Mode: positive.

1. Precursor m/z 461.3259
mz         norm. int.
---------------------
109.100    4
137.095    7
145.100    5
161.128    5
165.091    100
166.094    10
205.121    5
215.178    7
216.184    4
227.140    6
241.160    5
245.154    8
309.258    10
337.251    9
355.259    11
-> Tentative composition C28H45O5+. Observed at 10.5 min.
Peaks: 109.100: C8H13+ | 137.095: C9H13O+ | 145.100: C11H13+ | 165.091: C10H13O2+ | 205.121: C13H17O2+ | 215.178: C16H23+ | 245.154: C16H21O2+ | 309.258: C23H33+

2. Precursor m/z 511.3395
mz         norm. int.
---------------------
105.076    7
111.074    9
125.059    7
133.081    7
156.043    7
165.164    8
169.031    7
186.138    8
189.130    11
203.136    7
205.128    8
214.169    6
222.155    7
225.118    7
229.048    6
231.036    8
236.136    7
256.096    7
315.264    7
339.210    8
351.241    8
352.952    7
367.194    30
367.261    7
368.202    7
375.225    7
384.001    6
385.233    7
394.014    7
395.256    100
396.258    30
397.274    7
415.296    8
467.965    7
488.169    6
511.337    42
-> Tentative composition C30H48NaO5+. Observed at 11.6 min.
Candidates for C30H48O5 [M+Na]+, with the chance of each: CCCC(C)=CC1CC2C=CC(C)C(CCC3CC(O)CC(=O)O3)C2C(OC(=O)C(C)(C)CC)C1 0.13 | CCCCC=CC1CC2C=CC(C)C(CCC3CC(O)CC(=O)O3)C2C(OC(=O)C(C)(C)CC)C1 0.06 | none of these 0.81
Peaks: 125.059: C7H9O2+ | 165.164: C12H21+ | 315.264: C20H36NaO+ | 385.233: C22H34NaO4+ | 395.256: C24H36NaO3+ | 397.274: C26H37O3+ | 511.337: C30H48NaO5+ precursor

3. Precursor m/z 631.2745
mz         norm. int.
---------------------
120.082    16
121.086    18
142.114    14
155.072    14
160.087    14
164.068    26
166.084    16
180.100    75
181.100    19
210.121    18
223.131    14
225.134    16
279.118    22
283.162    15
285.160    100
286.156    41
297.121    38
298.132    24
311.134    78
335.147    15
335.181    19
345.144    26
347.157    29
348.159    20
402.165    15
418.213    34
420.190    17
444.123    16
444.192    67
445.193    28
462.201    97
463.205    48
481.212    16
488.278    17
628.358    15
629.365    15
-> By mass alone: 121.086 C5H13O3+. Formula: undetermined. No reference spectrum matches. Observed at 7.0 min.

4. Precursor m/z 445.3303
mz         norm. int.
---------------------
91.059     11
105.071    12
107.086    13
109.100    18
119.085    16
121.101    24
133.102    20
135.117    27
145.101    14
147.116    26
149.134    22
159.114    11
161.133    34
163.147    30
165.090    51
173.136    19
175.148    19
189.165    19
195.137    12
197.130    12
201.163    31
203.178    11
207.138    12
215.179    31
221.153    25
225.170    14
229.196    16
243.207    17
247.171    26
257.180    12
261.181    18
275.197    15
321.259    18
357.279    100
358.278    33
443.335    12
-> Tentatively CC(CCC(=O)OCC=CCO)C1CCC2C3CCC4CC(O)CCC4(C)C3CC(O)C12C (C28H46O5, [M+H-H2O]+). Class: Steroids and steroid derivatives. Observed at 10.9 min.
Candidates for C28H46O5 [M+H-H2O]+, with the chance of each: CC(CCC(=O)OCC=CCO)C1CCC2C3CCC4CC(O)CCC4(C)C3CC(O)C12C 0.57 | CC(CCC(=O)OCC=CCO)C1CCC2C3C(O)CC4CC(O)CCC4(C)C3CCC12C 0.16 | none of these 0.27
Peaks: 105.071: C8H9+ | 107.086: C8H11+ | 109.100: C8H13+ | 119.085: C9H11+ | 121.101: C9H13+ | 135.117: C10H15+ | 145.101: C11H13+ | 147.116: C11H15+ | 163.147: C12H19+ | 165.090: C10H13O2+ | 175.148: C13H19+ | 195.137: C12H19O2+ | 201.163: C15H21+ | 203.178: C15H23+ | 207.138: C13H19O2+ | 215.179: C16H23+ | 221.153: C14H21O2+ | 357.279: C24H37O2+

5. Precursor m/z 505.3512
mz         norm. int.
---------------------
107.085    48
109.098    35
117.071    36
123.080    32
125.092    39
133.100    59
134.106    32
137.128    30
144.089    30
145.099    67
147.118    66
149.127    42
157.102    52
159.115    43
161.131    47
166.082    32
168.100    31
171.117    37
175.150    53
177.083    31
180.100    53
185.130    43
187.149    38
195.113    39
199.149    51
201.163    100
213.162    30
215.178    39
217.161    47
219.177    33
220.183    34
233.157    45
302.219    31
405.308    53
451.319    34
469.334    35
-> Composition C30H49O6+; not identified further. Observed at 6.0 min.

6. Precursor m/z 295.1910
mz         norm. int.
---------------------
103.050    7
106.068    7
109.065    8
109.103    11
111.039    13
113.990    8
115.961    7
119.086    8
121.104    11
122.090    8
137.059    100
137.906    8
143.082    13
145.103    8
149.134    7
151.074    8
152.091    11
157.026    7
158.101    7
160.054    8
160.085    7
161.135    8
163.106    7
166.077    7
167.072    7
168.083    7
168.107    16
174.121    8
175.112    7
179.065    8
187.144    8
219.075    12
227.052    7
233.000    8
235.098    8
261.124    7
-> Tentative composition C17H27O4+. Observed at 7.2 min.
Peaks: 109.065: C7H9O+ | 119.086: C9H11+ | 137.059: C8H9O2+ | 151.074: C9H11O2+

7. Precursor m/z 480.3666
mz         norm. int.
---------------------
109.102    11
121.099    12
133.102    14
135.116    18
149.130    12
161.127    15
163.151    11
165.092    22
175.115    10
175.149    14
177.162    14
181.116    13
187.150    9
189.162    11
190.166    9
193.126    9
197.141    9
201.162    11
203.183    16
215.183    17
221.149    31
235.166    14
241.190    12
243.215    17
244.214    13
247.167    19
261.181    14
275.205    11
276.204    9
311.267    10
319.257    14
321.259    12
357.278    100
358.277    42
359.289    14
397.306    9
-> Tentative composition C28H50NO5+. Another ion of the same compound would help confirm this. Much of the strong signal is not assigned to this ion. Observed at 10.9 min.

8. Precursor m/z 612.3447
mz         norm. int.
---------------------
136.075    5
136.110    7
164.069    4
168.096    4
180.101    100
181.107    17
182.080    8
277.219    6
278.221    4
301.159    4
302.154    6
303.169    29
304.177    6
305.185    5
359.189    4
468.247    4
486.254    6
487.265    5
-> Tentative composition C33H47N4O7+. What was isolated is the M+1 isotope of that ion. Observed at 5.9 min.

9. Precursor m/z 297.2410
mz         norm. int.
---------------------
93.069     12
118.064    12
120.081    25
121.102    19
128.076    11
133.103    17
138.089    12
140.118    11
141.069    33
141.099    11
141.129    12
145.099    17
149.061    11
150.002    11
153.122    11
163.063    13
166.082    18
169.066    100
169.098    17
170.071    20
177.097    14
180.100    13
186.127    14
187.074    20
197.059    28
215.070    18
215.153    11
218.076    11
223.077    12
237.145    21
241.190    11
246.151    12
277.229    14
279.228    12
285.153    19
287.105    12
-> By mass alone: 93.069 C7H9+. Formula: undetermined. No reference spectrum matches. Observed at 6.5 min.

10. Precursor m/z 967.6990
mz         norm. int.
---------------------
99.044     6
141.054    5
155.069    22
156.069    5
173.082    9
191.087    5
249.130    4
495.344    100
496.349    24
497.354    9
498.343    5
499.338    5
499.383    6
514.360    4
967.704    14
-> Composition C60H96NaO8+; not identified further. A better scan would help confirm this. Observed at 9.2 min.
Peaks: 99.044: C5H7O2+ | 141.054: C7H9O3+ | 967.704: C60H96NaO8+ precursor

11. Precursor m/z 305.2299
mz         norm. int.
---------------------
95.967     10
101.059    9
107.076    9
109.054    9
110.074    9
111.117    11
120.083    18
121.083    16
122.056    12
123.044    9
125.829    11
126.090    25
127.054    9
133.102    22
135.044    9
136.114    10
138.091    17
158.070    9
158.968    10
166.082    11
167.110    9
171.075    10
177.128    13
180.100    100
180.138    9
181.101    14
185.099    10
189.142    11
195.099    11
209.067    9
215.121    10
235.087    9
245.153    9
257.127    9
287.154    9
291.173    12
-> By mass alone: 133.102 C10H13+, 111.117 C8H15+. Formula: undetermined. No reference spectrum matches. Observed at 6.3 min.

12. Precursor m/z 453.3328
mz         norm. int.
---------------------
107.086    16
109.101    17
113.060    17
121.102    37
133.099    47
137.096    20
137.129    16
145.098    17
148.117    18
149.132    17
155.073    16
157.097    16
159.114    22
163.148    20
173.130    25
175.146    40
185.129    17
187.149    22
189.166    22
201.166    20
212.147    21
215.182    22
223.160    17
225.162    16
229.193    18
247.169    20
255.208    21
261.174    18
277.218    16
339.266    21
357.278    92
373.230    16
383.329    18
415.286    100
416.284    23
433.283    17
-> By mass alone: 163.148 C12H19+, 149.132 C11H17+, 137.096 C9H13O+, 121.102 C9H13+, 113.060 C6H9O2+, 109.101 C8H13+. Formula: undetermined. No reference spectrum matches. Observed at 8.5 min.

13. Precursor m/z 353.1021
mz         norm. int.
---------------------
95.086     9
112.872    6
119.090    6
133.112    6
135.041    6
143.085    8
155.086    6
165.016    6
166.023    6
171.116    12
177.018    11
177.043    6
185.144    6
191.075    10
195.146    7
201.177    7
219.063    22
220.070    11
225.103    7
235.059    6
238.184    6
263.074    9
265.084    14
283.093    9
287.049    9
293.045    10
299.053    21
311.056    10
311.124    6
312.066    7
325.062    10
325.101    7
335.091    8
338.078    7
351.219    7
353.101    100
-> Tentative composition C20H17O6+. Observed at 8.2 min.

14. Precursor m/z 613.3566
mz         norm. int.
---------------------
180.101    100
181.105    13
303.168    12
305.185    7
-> Tentative composition C33H49N4O7+. Class: Tetrapyrroles and derivatives. Observed at 6.1 min.
Peaks: 180.101: C10H14NO2+ | 303.168: C17H23N2O3+ | 305.185: C17H25N2O3+

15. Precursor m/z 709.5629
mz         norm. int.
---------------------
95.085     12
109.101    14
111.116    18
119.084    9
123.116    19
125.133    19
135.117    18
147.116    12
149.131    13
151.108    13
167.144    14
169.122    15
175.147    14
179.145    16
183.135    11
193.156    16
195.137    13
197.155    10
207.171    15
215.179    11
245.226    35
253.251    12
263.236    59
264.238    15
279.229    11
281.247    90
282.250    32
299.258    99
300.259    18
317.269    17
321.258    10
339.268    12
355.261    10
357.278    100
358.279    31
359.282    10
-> Tentative composition C42H77O8+. Observed at 8.5 min.
Peaks: 95.085: C7H11+ | 109.101: C8H13+ | 111.116: C8H15+ | 123.116: C9H15+ | 125.133: C9H17+ | 135.117: C10H15+ | 147.116: C11H15+ | 149.131: C11H17+ | 169.122: C10H17O2+ | 175.147: C13H19+ | 195.137: C12H19O2+ | 215.179: C16H23+ | 245.226: C18H29+ | 253.251: C17H33O+ | 263.236: C18H31O+ | 281.247: C18H33O2+ | 299.258: C18H35O3+ | 317.269: C18H37O4+ | 321.258: C24H33+ | 339.268: C24H35O+ | 355.261: C24H35O2+ | 357.278: C24H37O2+

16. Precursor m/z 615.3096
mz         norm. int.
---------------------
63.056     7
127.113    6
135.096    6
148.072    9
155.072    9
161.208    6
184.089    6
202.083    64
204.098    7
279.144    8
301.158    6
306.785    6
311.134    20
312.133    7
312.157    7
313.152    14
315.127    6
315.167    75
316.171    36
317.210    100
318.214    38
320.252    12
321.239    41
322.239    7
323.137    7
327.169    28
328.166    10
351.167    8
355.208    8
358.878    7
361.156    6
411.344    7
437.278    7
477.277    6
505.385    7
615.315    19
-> Ranked ion formulas (unconfirmed): C33H47N2O7S+ (score 0.09, explains 97%). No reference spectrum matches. Observed at 9.6 min.

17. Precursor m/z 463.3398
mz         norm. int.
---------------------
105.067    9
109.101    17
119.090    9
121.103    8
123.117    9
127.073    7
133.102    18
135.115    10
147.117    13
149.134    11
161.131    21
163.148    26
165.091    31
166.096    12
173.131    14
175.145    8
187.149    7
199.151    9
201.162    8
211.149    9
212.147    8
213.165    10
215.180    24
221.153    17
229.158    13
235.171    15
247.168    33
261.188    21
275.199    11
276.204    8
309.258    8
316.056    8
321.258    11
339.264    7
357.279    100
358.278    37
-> Ion C28H47O5+, likely [M+H]+ of C28H46O5; structure open. Class: Steroids and steroid derivatives. Observed at 10.9 min.
Candidates for C28H46O5 [M+H]+, with the chance of each: CC(C)C(=O)OC1CCC2(C)C(CCC3C2CC(O)C2(C)C(C(C)CCC(=O)O)CCC32)C1 0.38 | none of these 0.62
Peaks: 109.101: C8H13+ | 123.117: C9H15+ | 133.102: C10H13+ | 147.117: C11H15+ | 161.131: C12H17+ | 163.148: C12H19+ | 165.091: C10H13O2+ | 173.131: C13H17+ | 215.180: C16H23+ | 221.153: C14H21O2+ | 229.158: C16H21O+ | 247.168: C16H23O2+ | 275.199: C18H27O2+ | 357.279: C24H37O2+

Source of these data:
The study covers: Homo sapiens, Rattus norvegicus
Mass spectrometer: maXis
Preparation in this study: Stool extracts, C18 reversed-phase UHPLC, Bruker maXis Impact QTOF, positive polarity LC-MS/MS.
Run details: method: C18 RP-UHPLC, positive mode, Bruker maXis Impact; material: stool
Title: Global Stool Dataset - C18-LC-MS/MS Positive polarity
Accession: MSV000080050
